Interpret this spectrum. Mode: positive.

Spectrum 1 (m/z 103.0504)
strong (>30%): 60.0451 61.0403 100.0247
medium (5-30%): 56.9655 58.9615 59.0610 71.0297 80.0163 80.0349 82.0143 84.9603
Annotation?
Best ion formula, uncertain: C3H7N2O2+. This spectrum alone may not be enough to confirm it. RT = 23.5 min.
Candidates for C3H6N2O2 [M+H]+, with the chance of each: Cycloserine, NC1CONC1=O (0.19); 3-Amino-2-oxazolidone, NN1CCOC1=O (0.03); other (0.78)
Peaks: m/z 59.0610 C2H7N2+ loss of CO2; m/z 60.0451 C2H6NO+ loss of HNCO

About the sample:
Species: Arabidopsis thaliana
Acquired on: Q Exactive
Sample: method: C18 reverse phase, positive ESI, Q Exactive; genotype: wild type (Col); material: leaves; setting: ambient light; time: 6 h after wounding; treatment: wounding; extract: methanol-water (1:1)
Project: Athaliana WT mutant 0-6h positive mode
MassIVE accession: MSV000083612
